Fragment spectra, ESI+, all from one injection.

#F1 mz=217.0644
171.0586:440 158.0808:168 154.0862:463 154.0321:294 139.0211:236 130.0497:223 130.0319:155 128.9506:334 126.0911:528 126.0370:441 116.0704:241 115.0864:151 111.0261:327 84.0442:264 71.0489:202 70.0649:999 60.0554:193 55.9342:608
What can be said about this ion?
C8H13N2O3S+; most likely C8H12N2O3S as [M+H]+. No structure assigned. Confidence 0.76. tR 53 s.
Peaks:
171.0586 = C7H11N2OS+
158.0808 = C7H12NO3+
154.0862 = C8H12NO2+
154.0321 = C7H8NOS+
139.0211 = C7H7OS+
130.0497 = C5H8NO3+
130.0319 = C5H8NOS+
126.0911 = C7H12NO+
126.0370 = C6H8NS+
116.0704 = C5H10NO2+
115.0864 = C5H11N2O+
111.0261 = C6H7S+
84.0442 = C4H6NO+
71.0489 = C4H7O+
70.0649 = C4H8N+

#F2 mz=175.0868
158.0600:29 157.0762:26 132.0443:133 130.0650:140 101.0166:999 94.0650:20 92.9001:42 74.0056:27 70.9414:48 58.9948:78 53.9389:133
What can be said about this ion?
Composition C10H11N2O+; not identified further. This scan alone may not settle the call. Much of the strong signal is not assigned to this ion. tR 85 s.

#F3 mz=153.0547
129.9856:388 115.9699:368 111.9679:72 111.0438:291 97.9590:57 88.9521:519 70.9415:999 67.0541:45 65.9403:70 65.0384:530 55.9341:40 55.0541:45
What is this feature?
C8H9O3+; most likely C8H8O3 as [M+H]+. No structure assigned. Much of the strong signal is not assigned to this ion. tR 94 s.

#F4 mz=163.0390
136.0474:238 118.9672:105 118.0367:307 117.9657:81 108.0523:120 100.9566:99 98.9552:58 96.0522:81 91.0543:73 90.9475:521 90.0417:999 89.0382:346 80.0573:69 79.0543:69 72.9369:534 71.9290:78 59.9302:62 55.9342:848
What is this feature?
Tentative composition C9H7O3+. Much of the strong signal is not assigned to this ion. tR 119 s.

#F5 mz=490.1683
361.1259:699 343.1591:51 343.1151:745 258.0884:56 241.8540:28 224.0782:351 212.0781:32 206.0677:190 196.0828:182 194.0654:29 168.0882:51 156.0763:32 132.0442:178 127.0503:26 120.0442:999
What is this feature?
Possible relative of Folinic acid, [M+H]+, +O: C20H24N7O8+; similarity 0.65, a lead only. Losses from the precursor: C5H7NO3 to 361.1259. tR 141 s.

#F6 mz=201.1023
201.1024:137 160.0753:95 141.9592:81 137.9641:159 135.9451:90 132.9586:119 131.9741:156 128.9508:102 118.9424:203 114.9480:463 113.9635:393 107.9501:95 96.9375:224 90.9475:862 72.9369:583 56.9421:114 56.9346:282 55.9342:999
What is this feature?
Tentative composition C12H13N2O+. Another ion of the same compound would help confirm this. Much of the strong signal is not assigned to this ion. tR 162 s.

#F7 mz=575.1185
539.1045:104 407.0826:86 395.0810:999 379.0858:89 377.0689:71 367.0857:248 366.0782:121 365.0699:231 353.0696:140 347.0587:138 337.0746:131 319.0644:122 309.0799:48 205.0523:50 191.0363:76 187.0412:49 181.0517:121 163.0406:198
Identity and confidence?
C30H23O12+; most likely C30H22O12 as [M+H]+. No structure assigned. Much of the strong signal is not assigned to this ion. tR 172 s.

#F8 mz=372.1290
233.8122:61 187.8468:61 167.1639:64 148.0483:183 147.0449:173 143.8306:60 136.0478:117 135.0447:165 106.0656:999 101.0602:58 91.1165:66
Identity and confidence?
Tentative composition C16H22NO9+. Confidence 0.71. tR 178 s.
Peaks:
135.0447 = C8H7O2+
106.0656 = C7H8N+
101.0602 = C5H9O2+

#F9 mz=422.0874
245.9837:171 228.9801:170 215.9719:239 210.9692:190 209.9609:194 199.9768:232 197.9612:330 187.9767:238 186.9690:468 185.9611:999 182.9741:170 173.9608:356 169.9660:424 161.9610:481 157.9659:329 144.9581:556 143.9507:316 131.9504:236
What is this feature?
Likely inorganic or metal-containing ion. Confidence 0.80. tR 181 s.

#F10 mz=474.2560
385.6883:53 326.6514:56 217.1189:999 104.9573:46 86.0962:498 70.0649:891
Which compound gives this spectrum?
Small ions: 86.0962 C5H12N+, 70.0649 C4H8N+. Often a marker: 86.0962 (leucine or isoleucine immonium), 70.0649 (proline immonium); isomers are possible. tR 190 s.

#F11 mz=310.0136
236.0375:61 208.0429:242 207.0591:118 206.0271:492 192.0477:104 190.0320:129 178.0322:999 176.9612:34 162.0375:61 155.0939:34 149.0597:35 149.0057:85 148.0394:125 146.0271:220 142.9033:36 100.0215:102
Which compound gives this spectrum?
Ranked ion formulas (unconfirmed): C11H8N3O6S+, score 0.09. tR 198 s.

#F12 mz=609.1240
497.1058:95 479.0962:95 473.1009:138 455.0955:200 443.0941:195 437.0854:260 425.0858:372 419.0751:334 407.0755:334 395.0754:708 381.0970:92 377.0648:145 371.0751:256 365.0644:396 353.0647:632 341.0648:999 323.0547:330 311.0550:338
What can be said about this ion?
Tentative composition C30H25O14+. Confidence 0.73. tR 203 s.
Peaks:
497.1058 = C25H21O11+
479.0962 = C25H19O10+
455.0955 = C23H19O10+
437.0854 = C23H17O9+
425.0858 = C22H17O9+
419.0751 = C23H15O8+
407.0755 = C22H15O8+
395.0754 = C21H15O8+
381.0970 = C21H17O7+
377.0648 = C21H13O7+
371.0751 = C19H15O8+
365.0644 = C20H13O7+
353.0647 = C19H13O7+
341.0648 = C18H13O7+
323.0547 = C18H11O6+
311.0550 = C17H11O6+

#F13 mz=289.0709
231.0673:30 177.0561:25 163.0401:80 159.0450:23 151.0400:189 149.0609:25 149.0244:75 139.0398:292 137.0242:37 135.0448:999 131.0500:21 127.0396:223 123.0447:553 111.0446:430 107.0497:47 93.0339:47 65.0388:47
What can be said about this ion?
Composition C15H13O6+; not identified further. This scan alone may not settle the call. tR 210 s.

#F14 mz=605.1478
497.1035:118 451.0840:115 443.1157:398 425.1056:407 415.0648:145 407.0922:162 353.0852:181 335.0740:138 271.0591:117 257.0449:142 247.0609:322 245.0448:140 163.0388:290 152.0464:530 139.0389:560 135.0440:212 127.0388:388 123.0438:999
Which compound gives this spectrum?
C26H30NaO15+; most likely C26H30O15 as [M+Na]+. No structure assigned. This scan alone may not settle the call. Confidence 0.90. tR 213 s.
Peaks:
497.1035 = C23H22NaO11+
451.0840 = C18H20NaO12+
443.1157 = C17H24NaO12+
415.0648 = C20H15O10+
353.0852 = C16H17O9+
335.0740 = C14H16NaO8+
271.0591 = C15H11O5+
257.0449 = C14H9O5+
245.0448 = C13H9O5+
163.0388 = C9H7O3+
152.0464 = C8H8O3+•
139.0389 = C7H7O3+
135.0440 = C8H7O2+
127.0388 = C6H7O3+
123.0438 = C7H7O2+
Ranked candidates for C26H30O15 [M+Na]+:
30% O=C(CC(=O)c1c(O)c(C2OCC(O)C(O)C2O)c(O)c(C2OC(CO)C(O)C(O)C2O)c1O)c1ccc(O)cc1
70% none of these

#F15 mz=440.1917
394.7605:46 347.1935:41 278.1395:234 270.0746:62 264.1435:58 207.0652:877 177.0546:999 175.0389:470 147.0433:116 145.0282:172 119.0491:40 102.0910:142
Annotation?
Tentative composition C21H30NO9+. Confidence 0.55. tR 222 s.
Peaks:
264.1435 = C11H22NO6+
207.0652 = C11H11O4+
177.0546 = C10H9O3+
175.0389 = C10H7O3+
147.0433 = C9H7O2+
145.0282 = C9H5O2+
119.0491 = C8H7O+

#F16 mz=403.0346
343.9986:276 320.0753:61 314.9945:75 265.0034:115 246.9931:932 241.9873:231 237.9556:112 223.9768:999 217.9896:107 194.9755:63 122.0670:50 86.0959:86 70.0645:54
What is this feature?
Ranked ion formulas (unconfirmed): C10H12N4NaO12+, score 0.31. Small ions: 86.0959 C5H12N+, 70.0645 C4H8N+. tR 227 s.

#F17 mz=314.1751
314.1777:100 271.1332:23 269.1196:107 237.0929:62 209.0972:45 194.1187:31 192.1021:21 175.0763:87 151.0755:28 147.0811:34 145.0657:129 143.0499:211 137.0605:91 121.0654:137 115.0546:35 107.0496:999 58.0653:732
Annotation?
Composition C19H24NO3+; not identified further. This scan alone may not settle the call. Confidence 0.97. tR 260 s.
Peaks:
314.1777 = C19H24NO3+ (precursor)
121.0654 = C8H9O+
107.0496 = C7H7O+
58.0653 = C3H8N+

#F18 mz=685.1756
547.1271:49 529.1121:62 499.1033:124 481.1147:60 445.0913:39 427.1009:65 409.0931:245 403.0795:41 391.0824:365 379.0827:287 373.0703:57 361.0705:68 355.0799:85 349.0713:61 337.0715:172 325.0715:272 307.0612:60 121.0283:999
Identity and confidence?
C33H33O16+; most likely C33H32O16 as [M+H]+. No structure assigned. tR 275 s.

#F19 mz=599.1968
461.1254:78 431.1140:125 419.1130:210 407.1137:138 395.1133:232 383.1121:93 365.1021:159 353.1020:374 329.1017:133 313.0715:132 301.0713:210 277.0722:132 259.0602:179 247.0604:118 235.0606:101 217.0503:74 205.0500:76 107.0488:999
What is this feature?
[M+H]+ of C27H34O15, probably Phloretin + C-Hex, C-Hex, O=C(CCc1ccc(O)cc1)c1c(O)c(C2OC(CO)C(O)C(O)C2O)c(O)c(C2OC(CO)C(O)C(O)C2O)c1O. Likely class: Linear 1,3-diarylpropanoids. Confidence 0.73. tR 283 s.
Peaks:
419.1130 = C24H19O7+
329.1017 = C18H17O6+
259.0602 = C14H11O5+
247.0604 = C13H11O5+
235.0606 = C12H11O5+
205.0500 = C11H9O4+
107.0488 = C7H7O+ hydroxybenzyl
Ranked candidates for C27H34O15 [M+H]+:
73% Phloretin + C-Hex, C-Hex, O=C(CCc1ccc(O)cc1)c1c(O)c(C2OC(CO)C(O)C(O)C2O)c(O)c(C2OC(CO)C(O)C(O)C2O)c1O
4% O=C(CCc1cc(C2OC(CO)C(O)C(O)C2O)c(O)c(C2OC(CO)C(O)C(O)C2O)c1)c1c(O)cc(O)cc1O
23% none of these

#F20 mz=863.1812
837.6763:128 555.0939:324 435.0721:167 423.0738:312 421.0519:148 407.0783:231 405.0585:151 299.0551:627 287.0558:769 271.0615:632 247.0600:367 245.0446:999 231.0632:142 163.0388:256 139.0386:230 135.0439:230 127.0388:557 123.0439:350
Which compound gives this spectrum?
Small ions: 139.0386 C7H7O3+, 127.0388 C6H7O3+, 123.0439 C7H7O2+. tR 285 s.

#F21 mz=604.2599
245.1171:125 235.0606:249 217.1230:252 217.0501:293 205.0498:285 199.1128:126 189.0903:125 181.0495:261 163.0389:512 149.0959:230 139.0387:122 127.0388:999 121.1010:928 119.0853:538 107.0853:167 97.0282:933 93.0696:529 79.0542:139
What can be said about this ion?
Tentative composition C27H42NO14+. Confidence 0.83. tR 296 s.
Peaks:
245.1171 = C15H17O3+
235.0606 = C12H11O5+
205.0498 = C11H9O4+
189.0903 = C12H13O2+
181.0495 = C9H9O4+
163.0389 = C9H7O3+
149.0959 = C10H13O+
139.0387 = C7H7O3+
127.0388 = C6H7O3+
121.1010 = C9H13+
119.0853 = C9H11+
107.0853 = C8H11+
97.0282 = C5H5O2+
93.0696 = C7H9+
79.0542 = C6H7+

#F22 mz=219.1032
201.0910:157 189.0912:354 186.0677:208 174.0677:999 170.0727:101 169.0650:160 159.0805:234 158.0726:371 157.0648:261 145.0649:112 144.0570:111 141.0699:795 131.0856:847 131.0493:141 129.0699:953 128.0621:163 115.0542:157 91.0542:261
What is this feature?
Losses from the precursor: H2O to 201.0910, CH2O to 189.0912, C2H4O2 to 159.0805. Small ions: 141.0699 C11H9+, 131.0856 C10H11+, 129.0699 C10H9+, 115.0542 C9H7+, 91.0542 C7H7+. Often a marker: 91.0542 (benzyl or tropylium); isomers are possible. tR 302 s.

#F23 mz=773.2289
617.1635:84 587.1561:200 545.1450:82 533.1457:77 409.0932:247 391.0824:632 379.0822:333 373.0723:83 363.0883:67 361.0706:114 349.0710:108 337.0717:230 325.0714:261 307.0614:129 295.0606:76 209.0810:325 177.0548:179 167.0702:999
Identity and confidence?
C37H41O18+; most likely C37H40O18 as [M+H]+. No structure assigned. tR 302 s.

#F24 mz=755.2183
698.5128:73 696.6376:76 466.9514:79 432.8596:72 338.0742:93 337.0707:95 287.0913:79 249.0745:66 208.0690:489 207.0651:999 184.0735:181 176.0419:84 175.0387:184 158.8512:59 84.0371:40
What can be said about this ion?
C37H39O17+; most likely C37H38O17 as [M+H]+. No structure assigned. Likely class: Flavonoids. This scan alone may not settle the call. Confidence 0.91. tR 322 s.
Peaks:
337.0707 = C19H13O6+
287.0913 = C16H15O5+
249.0745 = C13H13O5+
207.0651 = C11H11O4+
184.0735 = C9H12O4+•
175.0387 = C10H7O3+

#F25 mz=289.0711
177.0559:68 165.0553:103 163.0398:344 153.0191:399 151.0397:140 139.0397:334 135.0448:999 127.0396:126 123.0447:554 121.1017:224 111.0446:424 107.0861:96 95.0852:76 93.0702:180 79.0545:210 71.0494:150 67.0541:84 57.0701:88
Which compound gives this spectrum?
Small ions: 93.0702 C7H9+, 79.0545 C6H7+, 71.0494 C4H7O+, 67.0541 C5H7+, 57.0701 C4H9+. tR 325 s.

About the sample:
Organism or sample type: Piper
Instrument: Orbitrap ID-X
Preparation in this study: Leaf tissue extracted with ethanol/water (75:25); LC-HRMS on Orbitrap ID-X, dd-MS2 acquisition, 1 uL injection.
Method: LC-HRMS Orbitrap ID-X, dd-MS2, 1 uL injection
Material: leaf
Extract: ethanol/water 75:25
Title: Piper Plants LC-HRMS Screening
Tags: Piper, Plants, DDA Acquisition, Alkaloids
